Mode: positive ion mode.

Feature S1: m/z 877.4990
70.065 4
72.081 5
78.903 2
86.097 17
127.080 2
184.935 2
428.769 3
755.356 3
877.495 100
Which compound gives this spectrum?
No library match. No formula scored well. By mass alone: 86.097 C5H12N+, 72.081 C4H10N+, 70.065 C4H8N+. tR 10.1 min.

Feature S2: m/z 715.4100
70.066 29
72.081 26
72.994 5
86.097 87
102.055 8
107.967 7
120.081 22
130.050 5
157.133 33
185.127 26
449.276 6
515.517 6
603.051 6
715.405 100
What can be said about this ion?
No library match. No formula scored well. By mass alone: 130.050 C5H8NO3+, 120.081 C8H10N+, 102.055 C4H8NO2+, 86.097 C5H12N+, 72.081 C4H10N+, 70.066 C4H8N+. tR 10.4 min.

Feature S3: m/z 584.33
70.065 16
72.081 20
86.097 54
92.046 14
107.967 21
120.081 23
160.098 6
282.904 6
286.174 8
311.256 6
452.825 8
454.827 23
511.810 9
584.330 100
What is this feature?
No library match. No formula scored well. By mass alone: 120.081 C8H10N+, 86.097 C5H12N+, 72.081 C4H10N+, 70.065 C4H8N+. tR 10.2 min.

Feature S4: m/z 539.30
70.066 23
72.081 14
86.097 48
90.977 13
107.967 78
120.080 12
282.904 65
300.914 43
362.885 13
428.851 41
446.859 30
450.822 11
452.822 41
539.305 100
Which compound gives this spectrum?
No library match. No formula scored well. By mass alone: 86.097 C5H12N+, 72.081 C4H10N+, 70.066 C4H8N+. tR 10.2 min.

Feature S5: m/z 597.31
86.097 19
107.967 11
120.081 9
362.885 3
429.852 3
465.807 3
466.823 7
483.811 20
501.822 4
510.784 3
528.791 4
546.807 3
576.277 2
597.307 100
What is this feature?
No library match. No formula scored well. By mass alone: 120.081 C8H10N+, 86.097 C5H12N+. tR 10.4 min.

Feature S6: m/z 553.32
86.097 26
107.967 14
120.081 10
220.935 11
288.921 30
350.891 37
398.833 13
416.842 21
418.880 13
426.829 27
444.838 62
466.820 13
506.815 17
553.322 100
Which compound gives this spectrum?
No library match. No formula scored well. By mass alone: 120.081 C8H10N+, 86.097 C5H12N+. tR 10.6 min.

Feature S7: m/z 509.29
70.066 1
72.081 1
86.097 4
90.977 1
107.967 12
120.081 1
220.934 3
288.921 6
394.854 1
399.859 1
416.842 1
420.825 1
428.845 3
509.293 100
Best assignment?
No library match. No formula scored well. By mass alone: 120.081 C8H10N+, 86.097 C5H12N+, 72.081 C4H10N+, 70.066 C4H8N+. tR 10.4 min.

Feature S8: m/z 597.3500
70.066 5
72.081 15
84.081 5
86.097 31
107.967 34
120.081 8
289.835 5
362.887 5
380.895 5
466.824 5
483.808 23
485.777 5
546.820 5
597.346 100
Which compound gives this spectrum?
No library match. No formula scored well. By mass alone: 120.081 C8H10N+, 86.097 C5H12N+, 84.081 C5H10N+, 72.081 C4H10N+, 70.066 C4H8N+. tR 10.6 min.

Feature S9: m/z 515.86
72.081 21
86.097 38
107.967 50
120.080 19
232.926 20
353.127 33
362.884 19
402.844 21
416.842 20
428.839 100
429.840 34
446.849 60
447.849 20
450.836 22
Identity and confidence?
Likely inorganic or metal-containing ion. tR 10.2 min.

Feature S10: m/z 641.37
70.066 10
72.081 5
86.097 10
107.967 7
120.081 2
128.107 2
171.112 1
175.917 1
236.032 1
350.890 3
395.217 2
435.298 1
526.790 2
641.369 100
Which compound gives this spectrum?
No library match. No formula scored well. By mass alone: 120.081 C8H10N+, 86.097 C5H12N+, 72.081 C4H10N+, 70.066 C4H8N+. tR 10.7 min.

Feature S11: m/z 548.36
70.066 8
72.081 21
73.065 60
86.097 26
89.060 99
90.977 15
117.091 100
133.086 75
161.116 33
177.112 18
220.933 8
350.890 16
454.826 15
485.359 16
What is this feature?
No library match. No formula scored well. By mass alone: 89.060 C4H9O2+, 86.097 C5H12N+, 73.065 C4H9O+, 72.081 C4H10N+, 70.066 C4H8N+. tR 10.5 min.

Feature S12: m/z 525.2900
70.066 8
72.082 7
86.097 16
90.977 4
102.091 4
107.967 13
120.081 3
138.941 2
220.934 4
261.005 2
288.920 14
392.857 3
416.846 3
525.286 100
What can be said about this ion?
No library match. No formula scored well. By mass alone: 120.081 C8H10N+, 86.097 C5H12N+, 72.082 C4H10N+, 70.066 C4H8N+. tR 10.5 min.

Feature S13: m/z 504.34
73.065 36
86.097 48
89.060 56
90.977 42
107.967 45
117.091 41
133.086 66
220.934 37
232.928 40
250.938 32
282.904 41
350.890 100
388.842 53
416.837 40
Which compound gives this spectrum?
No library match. No formula scored well. By mass alone: 89.060 C4H9O2+, 86.097 C5H12N+, 73.065 C4H9O+. tR 10.5 min.

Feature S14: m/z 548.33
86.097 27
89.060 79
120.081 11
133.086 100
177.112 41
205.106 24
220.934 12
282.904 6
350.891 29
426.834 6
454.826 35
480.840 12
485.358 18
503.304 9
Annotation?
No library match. No formula scored well. By mass alone: 120.081 C8H10N+, 89.060 C4H9O2+, 86.097 C5H12N+. tR 10.2 min.

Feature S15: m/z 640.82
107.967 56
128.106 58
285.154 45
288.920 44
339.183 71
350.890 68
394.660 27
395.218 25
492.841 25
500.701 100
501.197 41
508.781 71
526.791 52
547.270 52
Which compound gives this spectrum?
Likely inorganic or metal-containing ion. tR 10.6 min.

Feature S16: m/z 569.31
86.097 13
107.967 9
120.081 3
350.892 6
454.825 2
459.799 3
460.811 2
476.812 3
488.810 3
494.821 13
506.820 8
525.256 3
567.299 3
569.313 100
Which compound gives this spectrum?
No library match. No formula scored well. By mass alone: 120.081 C8H10N+, 86.097 C5H12N+. tR 10.4 min.

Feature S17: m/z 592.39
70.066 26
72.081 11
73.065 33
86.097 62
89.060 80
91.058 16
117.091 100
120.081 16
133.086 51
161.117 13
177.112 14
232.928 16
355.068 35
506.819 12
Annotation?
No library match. No formula scored well. By mass alone: 120.081 C8H10N+, 89.060 C4H9O2+, 86.097 C5H12N+, 73.065 C4H9O+, 72.081 C4H10N+, 70.066 C4H8N+. tR 10.6 min.

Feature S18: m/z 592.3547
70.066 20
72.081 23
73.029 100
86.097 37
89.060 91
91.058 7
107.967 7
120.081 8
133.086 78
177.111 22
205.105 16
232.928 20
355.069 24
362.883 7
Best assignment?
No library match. No formula scored well. By mass alone: 120.081 C8H10N+, 89.060 C4H9O2+, 86.097 C5H12N+, 73.029 C3H5O2+, 72.081 C4H10N+, 70.066 C4H8N+. tR 10.3 min.

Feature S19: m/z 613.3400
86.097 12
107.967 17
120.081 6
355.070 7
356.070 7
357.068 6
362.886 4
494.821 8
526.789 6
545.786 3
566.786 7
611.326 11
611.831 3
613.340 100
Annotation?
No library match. No formula scored well. By mass alone: 120.081 C8H10N+, 86.097 C5H12N+. tR 10.2 min.

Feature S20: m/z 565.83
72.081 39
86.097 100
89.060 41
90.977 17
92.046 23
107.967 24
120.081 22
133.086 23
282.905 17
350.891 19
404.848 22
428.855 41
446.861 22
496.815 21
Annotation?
Likely inorganic or metal-containing ion. A better scan would help confirm this. tR 10.2 min.

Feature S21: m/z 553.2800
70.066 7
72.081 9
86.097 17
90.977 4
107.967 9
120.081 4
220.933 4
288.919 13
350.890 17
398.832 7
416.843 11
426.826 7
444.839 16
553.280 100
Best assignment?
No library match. No formula scored well. By mass alone: 120.081 C8H10N+, 86.097 C5H12N+, 72.081 C4H10N+, 70.066 C4H8N+. tR 10.3 min.

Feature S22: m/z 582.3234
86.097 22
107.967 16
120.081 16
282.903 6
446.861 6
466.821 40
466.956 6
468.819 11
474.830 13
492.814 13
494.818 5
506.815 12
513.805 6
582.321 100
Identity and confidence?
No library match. No formula scored well. By mass alone: 120.081 C8H10N+, 86.097 C5H12N+. tR 10.5 min.

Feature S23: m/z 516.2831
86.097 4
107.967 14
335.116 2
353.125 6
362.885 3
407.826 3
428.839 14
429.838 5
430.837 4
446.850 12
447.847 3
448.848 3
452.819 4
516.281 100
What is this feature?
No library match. No formula scored well. By mass alone: 86.097 C5H12N+. tR 10.3 min.

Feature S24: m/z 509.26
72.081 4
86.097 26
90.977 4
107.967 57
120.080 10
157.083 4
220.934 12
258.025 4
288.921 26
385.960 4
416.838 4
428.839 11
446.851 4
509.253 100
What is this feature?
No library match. No formula scored well. By mass alone: 120.080 C8H10N+, 86.097 C5H12N+, 72.081 C4H10N+. tR 10.2 min.

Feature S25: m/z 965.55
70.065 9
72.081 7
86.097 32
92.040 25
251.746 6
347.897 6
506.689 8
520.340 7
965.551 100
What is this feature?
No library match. No formula scored well. By mass alone: 86.097 C5H12N+, 72.081 C4H10N+, 70.065 C4H8N+. tR 10.3 min.

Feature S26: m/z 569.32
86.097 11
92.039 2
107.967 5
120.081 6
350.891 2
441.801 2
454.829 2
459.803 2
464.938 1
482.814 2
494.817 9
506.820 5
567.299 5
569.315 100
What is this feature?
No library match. No formula scored well. By mass alone: 120.081 C8H10N+, 86.097 C5H12N+. tR 10.2 min.

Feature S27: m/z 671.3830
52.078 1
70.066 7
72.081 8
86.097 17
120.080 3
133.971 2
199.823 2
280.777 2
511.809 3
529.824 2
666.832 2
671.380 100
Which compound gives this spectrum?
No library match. No formula scored well. By mass alone: 86.097 C5H12N+, 72.081 C4H10N+, 70.066 C4H8N+. tR 10.3 min.

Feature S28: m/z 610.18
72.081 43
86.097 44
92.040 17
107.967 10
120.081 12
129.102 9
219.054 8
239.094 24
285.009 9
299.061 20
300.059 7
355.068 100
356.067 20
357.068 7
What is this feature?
Likely siloxane background ion. A better scan would help confirm this. tR 10.5 min.

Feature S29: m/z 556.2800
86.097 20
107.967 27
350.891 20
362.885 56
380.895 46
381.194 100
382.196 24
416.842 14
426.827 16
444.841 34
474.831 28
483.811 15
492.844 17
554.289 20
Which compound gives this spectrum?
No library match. No formula scored well. By mass alone: 86.097 C5H12N+. tR 10.1 min.

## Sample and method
Organism or sample type: Nostoc punctiforme
Acquired on: Q Exactive
Preparation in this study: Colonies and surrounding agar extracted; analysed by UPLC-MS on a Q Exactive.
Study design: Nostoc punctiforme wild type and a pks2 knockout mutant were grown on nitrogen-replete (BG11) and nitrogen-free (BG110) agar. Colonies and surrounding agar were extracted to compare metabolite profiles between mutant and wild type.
Sample: genotype: pks2 knockout; strain: ATCC 29133 (PCC 73102); extract: colony and surrounding agar
Study: Nostoc punctiforme ATCC 29133
